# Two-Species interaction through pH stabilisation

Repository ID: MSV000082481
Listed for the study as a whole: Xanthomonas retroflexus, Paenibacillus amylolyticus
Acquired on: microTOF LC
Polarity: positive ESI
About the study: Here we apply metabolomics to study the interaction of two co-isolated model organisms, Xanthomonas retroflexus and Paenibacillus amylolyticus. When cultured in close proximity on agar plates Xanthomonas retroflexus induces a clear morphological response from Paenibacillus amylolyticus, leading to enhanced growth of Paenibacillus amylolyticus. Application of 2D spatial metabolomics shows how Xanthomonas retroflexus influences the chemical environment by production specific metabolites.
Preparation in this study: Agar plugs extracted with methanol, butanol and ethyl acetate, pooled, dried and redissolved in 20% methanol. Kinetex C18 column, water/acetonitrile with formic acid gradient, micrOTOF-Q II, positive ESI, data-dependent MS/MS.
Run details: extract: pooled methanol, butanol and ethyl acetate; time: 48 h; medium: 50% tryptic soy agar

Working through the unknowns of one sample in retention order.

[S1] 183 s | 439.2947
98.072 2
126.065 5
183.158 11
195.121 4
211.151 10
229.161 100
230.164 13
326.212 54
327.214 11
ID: Tentative composition C22H39N4O5+. A better scan would help confirm this.
Peak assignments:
229.161 C16H21O+
211.151 C16H19+

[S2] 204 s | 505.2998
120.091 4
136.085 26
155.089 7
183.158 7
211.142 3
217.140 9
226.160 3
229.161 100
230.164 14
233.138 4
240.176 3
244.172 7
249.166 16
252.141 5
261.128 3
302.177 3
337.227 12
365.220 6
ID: Tentatively CCC(C)C(NC(=O)C1CCCN1C(=O)C(NC(=O)C(N)Cc1ccc(O)cc1)C(C)CC)C(=O)O or a related isomer (C26H40N4O6, [M+H]+). A better scan would help confirm this.
Structure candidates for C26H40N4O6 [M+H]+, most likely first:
CCC(C)C(NC(=O)C1CCCN1C(=O)C(NC(=O)C(N)Cc1ccc(O)cc1)C(C)CC)C(=O)O: 27%
something else: 73%
Peak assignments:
252.141 C17H18NO+
249.166 C19H21+
244.172 C16H22NO+
229.161 C16H21O+

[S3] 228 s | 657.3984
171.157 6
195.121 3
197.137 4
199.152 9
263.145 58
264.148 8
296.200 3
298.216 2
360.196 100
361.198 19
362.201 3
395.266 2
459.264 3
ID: [M+H]+ of C34H52N6O7; probably CC(C)C(N)C(=O)NC(C(=O)NC(C(=O)N1CCCC1C(=O)N1CCCC1C(=O)NC(Cc1ccccc1)C(=O)O)C(C)C)C(C)C or a near isomer.
Structure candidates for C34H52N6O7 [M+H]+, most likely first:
CC(C)C(N)C(=O)NC(C(=O)NC(C(=O)N1CCCC1C(=O)N1CCCC1C(=O)NC(Cc1ccccc1)C(=O)O)C(C)C)C(C)C: 76%
something else: 24%
Peak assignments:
199.152 C15H19+

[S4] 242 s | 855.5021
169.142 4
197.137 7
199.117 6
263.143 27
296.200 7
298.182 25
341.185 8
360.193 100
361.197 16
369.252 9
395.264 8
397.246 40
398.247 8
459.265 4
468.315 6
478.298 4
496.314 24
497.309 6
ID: Ion C43H67N8O10+, likely [M+H]+ of C43H66N8O10; structure open.
Structure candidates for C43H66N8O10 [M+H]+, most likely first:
CC(C)C(NC(=O)C(NC(=O)C1CCCN1C(=O)C(N)C(C)O)C(C)C)C(=O)NC(C(=O)N1CCCC1C(=O)N1CCCC1C(=O)NC(Cc1ccccc1)C(=O)O)C(C)C: 16%
something else: 84%

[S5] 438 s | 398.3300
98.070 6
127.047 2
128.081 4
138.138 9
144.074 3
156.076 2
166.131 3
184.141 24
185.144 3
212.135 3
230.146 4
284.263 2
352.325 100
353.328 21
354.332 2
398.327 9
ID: Tentative composition C23H44NO4+.
Peak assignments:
398.327 C23H44NO4+ precursor
352.325 C22H42NO2+ (loss of CH2O2)

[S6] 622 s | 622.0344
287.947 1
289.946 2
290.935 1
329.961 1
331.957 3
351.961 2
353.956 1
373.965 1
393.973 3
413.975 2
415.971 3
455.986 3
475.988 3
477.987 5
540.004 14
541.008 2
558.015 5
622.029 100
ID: Reads as inorganic or metal-containing ion. A better scan would help confirm this.
